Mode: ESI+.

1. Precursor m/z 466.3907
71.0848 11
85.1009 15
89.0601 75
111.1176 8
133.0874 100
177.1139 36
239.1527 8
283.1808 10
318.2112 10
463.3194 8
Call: Fragments with one fitting formula: 111.1176 C8H15+, 89.0601 C4H9O2+, 85.1009 C6H13+, 71.0848 C5H11+. Often a marker: 89.0601 (polyethylene glycol unit); isomers are possible. Eluted at 444 s.

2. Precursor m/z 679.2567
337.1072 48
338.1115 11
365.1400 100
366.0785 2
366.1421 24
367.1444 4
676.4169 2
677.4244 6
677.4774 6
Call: Tentative formulas, best first: C31H44NaO15+, score 0.08. Eluted at 491 s.

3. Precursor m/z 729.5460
85.1025 9 C6H13+
87.0441 10 C4H7O2+
89.0596 34 C4H9O2+
117.0928 10 C6H13O2+
133.0873 100 C6H13O3+
134.0895 11
175.0981 10 C8H15O4+
177.1151 42
183.2138 11
221.1436 11
Call: Ion formula probably C37H77O13+. This ion alone may not settle the call. Confidence 0.73. Eluted at 439 s.

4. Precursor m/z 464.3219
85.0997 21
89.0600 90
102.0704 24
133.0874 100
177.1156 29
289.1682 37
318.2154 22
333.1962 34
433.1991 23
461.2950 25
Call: Fragments with one fitting formula: 89.0600 C4H9O2+, 85.0997 C6H13+. Often a marker: 89.0600 (polyethylene glycol unit); isomers are possible. Eluted at 432 s.

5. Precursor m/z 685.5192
89.0600 43 C4H9O2+
113.1333 8 C8H17+
117.0920 11 C6H13O2+
127.1506 10
133.0876 100 C6H13O3+
134.0918 8
177.1143 49 C8H17O4+
183.2143 11
221.1425 10
315.2950 8
Call: Likely formula C35H72O12 ([M+H]+, ion C35H73O12+). Likely class: Organooxygen compounds. Confidence 0.89. Eluted at 438 s.
Structure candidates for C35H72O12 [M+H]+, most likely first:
  CCCCCCCCCCCCCOCCOCCOCCOCCOCCOCCOCCOCCOCCOCCOCCO 42%
  CC(C)CCCCCCCCCCOCCOCCOCCOCCOCCOCCOCCOCCOCCOCCOCCO 5%
  not listed 53%

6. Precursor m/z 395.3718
107.0864 37 C8H11+
119.0873 28 C9H11+
131.0872 32 C10H11+
133.1003 35 C10H13+
135.1175 21 C10H15+
145.1023 100 C11H13+
147.1184 42 C11H15+
159.1188 79 C12H15+
199.1518 21
395.3703 78 C29H47+ (precursor)
Call: Likely formula C29H50O2 ([M+H-2H2O]+, ion C29H47+). Likely class: Steroids and steroid derivatives. Confidence 0.89. Eluted at 466 s.

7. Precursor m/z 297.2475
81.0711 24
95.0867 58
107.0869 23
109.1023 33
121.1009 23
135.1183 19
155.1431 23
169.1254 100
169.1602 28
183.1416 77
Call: Fragments with one fitting formula: 95.0867 C7H11+, 81.0711 C6H9+. Eluted at 422 s.

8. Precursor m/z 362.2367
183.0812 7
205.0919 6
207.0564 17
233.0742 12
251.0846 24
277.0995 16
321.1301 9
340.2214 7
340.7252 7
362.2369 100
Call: Reads as calcium adduct ion (CaC17H39N2OCl+). Confidence 0.65. Eluted at 446 s.

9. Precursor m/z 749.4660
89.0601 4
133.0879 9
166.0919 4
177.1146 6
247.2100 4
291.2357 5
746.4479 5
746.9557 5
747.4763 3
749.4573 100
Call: Fragments with one fitting formula: 89.0601 C4H9O2+. Often a marker: 89.0601 (polyethylene glycol unit); isomers are possible. Eluted at 414 s.

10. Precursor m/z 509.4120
71.0854 8 C5H11+
85.1014 19 C6H13+
89.0603 79
133.0879 100
177.1145 35
283.1808 8
296.1964 19
296.6976 13
327.2045 11 C14H31O8+
507.3157 14
Call: Likely formula C27H56O8 ([M+H]+, ion C27H57O8+). A better scan would help confirm this. Confidence 0.80. Eluted at 448 s.
Structure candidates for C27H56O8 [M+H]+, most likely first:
  CCCCCCCCCCCCCOCCOCCOCCOCCOCCOCCOCCO 10%
  CC(C)CCCCCCCCCCOCCOCCOCCOCCOCCOCCOCCO 8%
  not listed 82%

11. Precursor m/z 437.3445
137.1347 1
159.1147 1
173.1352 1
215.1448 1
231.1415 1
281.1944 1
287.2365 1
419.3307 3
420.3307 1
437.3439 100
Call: Ion formula probably C30H45O2+. Eluted at 532 s.

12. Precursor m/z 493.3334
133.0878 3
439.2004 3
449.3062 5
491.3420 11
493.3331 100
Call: Ion formula probably C30H46NaO4+. This ion alone may not settle the call. Eluted at 480 s.

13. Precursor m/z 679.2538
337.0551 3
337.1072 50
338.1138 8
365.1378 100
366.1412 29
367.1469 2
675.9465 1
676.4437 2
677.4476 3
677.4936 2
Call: Tentative formulas, best first: C40H39O10+, score 0.17. Eluted at 524 s.

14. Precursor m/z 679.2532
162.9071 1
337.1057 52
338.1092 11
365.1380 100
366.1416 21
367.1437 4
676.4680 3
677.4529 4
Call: Tentative formulas, best first: C40H39O10+, score 0.15. Eluted at 523 s.

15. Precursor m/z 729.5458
89.0602 39 C4H9O2+
99.1176 7 C7H15+
117.0920 10 C6H13O2+
133.0874 100 C6H13O3+
177.1151 50
183.2135 14
221.1410 13 C10H21O5+
271.2668 10 C17H35O2+
315.2955 8
547.3430 7
Call: Ion formula probably C37H77O13+. This ion alone may not settle the call. Confidence 0.75. Eluted at 443 s.

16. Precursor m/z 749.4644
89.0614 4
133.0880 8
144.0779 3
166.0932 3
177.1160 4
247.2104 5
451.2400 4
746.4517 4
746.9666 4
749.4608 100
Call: Fragments with one fitting formula: 89.0614 C4H9O2+. Often a marker: 89.0614 (polyethylene glycol unit); isomers are possible. Eluted at 416 s.

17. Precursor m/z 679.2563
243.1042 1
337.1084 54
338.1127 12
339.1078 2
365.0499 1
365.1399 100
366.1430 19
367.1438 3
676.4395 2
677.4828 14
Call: Tentative formulas, best first: C33H43O15+, score 0.21; C31H44NaO15+, score 0.09. Eluted at 489 s.

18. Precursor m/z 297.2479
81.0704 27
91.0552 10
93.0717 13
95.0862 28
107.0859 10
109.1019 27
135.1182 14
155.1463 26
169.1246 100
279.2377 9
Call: Fragments with one fitting formula: 169.1246 C10H17O2+, 95.0862 C7H11+, 93.0717 C7H9+. Eluted at 420 s.

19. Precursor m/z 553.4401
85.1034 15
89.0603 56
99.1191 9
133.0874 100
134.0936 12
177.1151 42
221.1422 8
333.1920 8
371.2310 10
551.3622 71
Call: Ion formula probably C28H61N2O8+. This ion alone may not settle the call. Confidence 0.87. Eluted at 436 s.

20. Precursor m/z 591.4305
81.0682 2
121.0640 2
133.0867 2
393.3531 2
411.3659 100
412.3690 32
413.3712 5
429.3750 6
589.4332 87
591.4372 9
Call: Composition C35H59O7+; not identified further. A better scan would help confirm this. Eluted at 479 s.

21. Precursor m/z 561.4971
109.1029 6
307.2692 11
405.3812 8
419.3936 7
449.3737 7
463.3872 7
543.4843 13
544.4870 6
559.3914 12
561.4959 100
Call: Neutral losses: H2O to 543.4843. Fragments with one fitting formula: 109.1029 C8H13+. Eluted at 409 s.

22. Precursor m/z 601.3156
179.0692 11
259.0376 14
315.1003 36
316.1023 5
471.1773 11 C20H33NaO9P+
499.2469 11
527.2408 17 C24H41NaO9P+ (C4H10O lost)
545.2542 17 C24H43NaO10P+ (C4H8 lost)
546.2556 5
601.3152 100 C28H51NaO10P+ (precursor)
Call: Likely formula C28H51O10P ([M+Na]+, ion C28H51NaO10P+). A better scan would help confirm this. Confidence 0.75. Eluted at 492 s.

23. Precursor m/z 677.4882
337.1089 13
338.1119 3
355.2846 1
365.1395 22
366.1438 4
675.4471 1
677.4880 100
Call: Ion formula probably C34H70NaO11+. This ion alone may not settle the call. Eluted at 466 s.

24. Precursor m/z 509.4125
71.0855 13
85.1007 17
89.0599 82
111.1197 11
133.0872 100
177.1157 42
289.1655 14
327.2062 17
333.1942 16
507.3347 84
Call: Fragments with one fitting formula: 89.0599 C4H9O2+, 85.1007 C6H13+, 71.0855 C5H11+. Often a marker: 89.0599 (polyethylene glycol unit); isomers are possible. Eluted at 436 s.

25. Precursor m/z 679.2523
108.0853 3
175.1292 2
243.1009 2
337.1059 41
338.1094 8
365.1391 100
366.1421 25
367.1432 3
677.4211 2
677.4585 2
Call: Tentative formulas, best first: C40H39O10+, score 0.38. Eluted at 537 s.

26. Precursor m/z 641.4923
85.1019 16 C6H13+
89.0608 44 C4H9O2+
117.0915 12 C6H13O2+
133.0876 100 C6H13O3+
134.0895 8
177.1151 48
221.1412 11 C10H21O5+
415.2607 6
638.4154 7
639.4194 25
Call: Ion formula probably C33H69O11+. A better scan would help confirm this. Confidence 0.73. Eluted at 436 s.
Structure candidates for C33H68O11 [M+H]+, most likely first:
  C13-Alcohol-10-ethoxylate, CCCCCCCCCCCCCOCCOCCOCCOCCOCCOCCOCCOCCOCCOCCO 21%
  not listed 79%

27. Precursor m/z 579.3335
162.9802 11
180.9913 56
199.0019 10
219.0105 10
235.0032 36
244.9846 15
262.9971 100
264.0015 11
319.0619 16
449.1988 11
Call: Ion formula probably C28H52O10P+. A better scan would help confirm this. Eluted at 493 s.

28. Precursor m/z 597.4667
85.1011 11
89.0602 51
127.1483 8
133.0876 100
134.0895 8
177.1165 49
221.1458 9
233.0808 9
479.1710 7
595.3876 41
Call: Fragments with one fitting formula: 127.1483 C9H19+, 89.0602 C4H9O2+, 85.1011 C6H13+. Often a marker: 89.0602 (polyethylene glycol unit); isomers are possible. Eluted at 435 s.

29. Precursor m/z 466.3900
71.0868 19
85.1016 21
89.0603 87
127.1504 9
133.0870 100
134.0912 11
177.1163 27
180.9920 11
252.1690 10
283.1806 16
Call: Fragments with one fitting formula: 89.0603 C4H9O2+, 85.1016 C6H13+, 71.0868 C5H11+. Often a marker: 89.0603 (polyethylene glycol unit); isomers are possible. Eluted at 450 s.

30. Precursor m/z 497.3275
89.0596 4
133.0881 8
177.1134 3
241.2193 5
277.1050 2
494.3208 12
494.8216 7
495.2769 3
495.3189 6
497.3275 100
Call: Fragments with one fitting formula: 89.0596 C4H9O2+. Often a marker: 89.0596 (polyethylene glycol unit); isomers are possible. Eluted at 427 s.

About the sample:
Source: Homo sapiens
MS platform: maXis
Preparation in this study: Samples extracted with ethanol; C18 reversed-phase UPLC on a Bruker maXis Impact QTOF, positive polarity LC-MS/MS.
Sample metadata: method: C18 RP-UPLC maXis Impact positive mode; material: skin swab; clinical group: healthy late preterm infant
